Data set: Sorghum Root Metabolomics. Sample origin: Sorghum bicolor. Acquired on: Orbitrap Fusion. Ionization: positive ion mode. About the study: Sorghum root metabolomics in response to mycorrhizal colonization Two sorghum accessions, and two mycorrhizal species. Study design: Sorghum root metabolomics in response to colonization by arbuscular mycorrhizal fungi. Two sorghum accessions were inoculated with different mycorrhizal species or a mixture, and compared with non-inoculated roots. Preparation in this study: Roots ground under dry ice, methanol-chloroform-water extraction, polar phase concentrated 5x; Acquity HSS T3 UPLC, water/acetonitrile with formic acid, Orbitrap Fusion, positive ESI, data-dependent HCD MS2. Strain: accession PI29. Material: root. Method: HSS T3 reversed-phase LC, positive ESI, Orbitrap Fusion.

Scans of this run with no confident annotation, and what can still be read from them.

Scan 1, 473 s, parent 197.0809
95.0486 / 26 <C6H7O+>,
105.0330 / 100 <C7H5O+ (C3H8O3 lost)>,
123.0440 / 6 <C7H7O2+ (C3H6O2 lost)>,
151.0383 / 7 <C8H7O3+ (C2H6O lost)>,
178.8179 / 4,
180.0289 / 10
Annotation: Tentatively 2,3-dihydroxypropyl benzoate, O=C(OCC(O)CO)c1ccccc1 (C10H12O4, [M+H]+). Class: Benzene and substituted derivatives. (p = 0.51).
Structure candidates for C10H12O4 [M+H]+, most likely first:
  2,3-dihydroxypropyl benzoate, O=C(OCC(O)CO)c1ccccc1, p=51%
  none of these, p=49%

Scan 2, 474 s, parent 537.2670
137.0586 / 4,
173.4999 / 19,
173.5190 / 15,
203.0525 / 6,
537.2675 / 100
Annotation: Composition C26H42NaO10+; not identified further. This ion alone may not settle the call.

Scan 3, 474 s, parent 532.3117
85.0283 / 8 <C4H5O2+>,
95.0848 / 8 <C7H11+>,
96.1329 / 5,
145.0482 / 6 <C6H9O4+>,
152.9032 / 6,
159.1568 / 5,
203.1422 / 10 <C14H19O+>,
241.1958 / 8,
243.2106 / 12 <C18H27+>,
253.1947 / 69 <C19H25+>,
271.2056 / 67 <C19H27O+>,
281.1894 / 13 <C20H25O+>,
299.2004 / 100,
317.2113 / 54,
335.2216 / 8
Annotation: Ion C26H46NO10+, likely [M+NH4]+ of C26H42O10; structure open. Class: Prenol lipids. (p = 0.99)

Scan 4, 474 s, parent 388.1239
96.8958 / 3,
120.0439 / 100 <C7H6NO+>,
141.0178 / 6 <C6H5O4+>,
158.0300 / 3,
162.0541 / 3,
194.0812 / 14 <C10H12NO3+>,
198.0548 / 9 <C12H8NO2+>,
224.9670 / 3,
364.9351 / 3
Annotation: Ion C16H22NO10+, likely [M+H]+ of C16H21NO10; structure open. (p = 0.82)

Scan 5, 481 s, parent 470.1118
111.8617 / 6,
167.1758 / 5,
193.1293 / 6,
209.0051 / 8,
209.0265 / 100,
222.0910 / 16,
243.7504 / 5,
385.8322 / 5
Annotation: Candidate ion formulas, none certain: C20H24NO10S+, score 0.36. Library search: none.

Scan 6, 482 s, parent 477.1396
139.1623 / 3,
283.0594 / 11 <C16H11O5+>,
300.0631 / 4,
315.0861 / 100 <C17H15O6+>
Annotation: [M+H]+ of C23H24O11; probably cirsimarin, COc1cc2oc(-c3ccc(OC4OC(CO)C(O)C(O)C4O)cc3)cc(=O)c2c(O)c1OC or a near isomer. Class: Flavonoids. (p = 0.77)

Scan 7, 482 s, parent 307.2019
119.0487 / 100 <C8H7O+>,
127.0390 / 7 <C6H7O3+>,
191.0810 / 16 <C10H11N2O2+>,
204.1380 / 7 <C13H18NO+>,
248.1291 / 7,
307.2019 / 14 <C17H27N2O3+ (precursor)>
Annotation: Ion C17H27N2O3+, likely [M+H]+ of C17H26N2O3; structure open. This scan alone may not settle the call. (p = 0.76)

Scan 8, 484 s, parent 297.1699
81.0331 / 18 <C5H5O+>,
81.0696 / 9 <C6H9+>,
91.0539 / 11 <C7H7+>,
93.0697 / 6 <C7H9+>,
95.0489 / 17 <C6H7O+>,
95.0852 / 24 <C7H11+>,
97.9837 / 6,
107.0482 / 7 <C7H7O+>,
109.0645 / 15 <C7H9O+>,
111.0434 / 6 <C6H7O2+>,
123.0801 / 26 <C8H11O+>,
131.0851 / 10 <C10H11+>,
133.0644 / 9 <C9H9O+>,
137.0592 / 21 <C8H9O2+>,
155.0699 / 20 <C8H11O3+>,
175.1114 / 18 <C12H15O+>,
254.0570 / 38,
282.0524 / 100
Annotation: Best ion formula, uncertain: C16H25O5+. This spectrum alone may not be enough to confirm it. (p = 0.77)
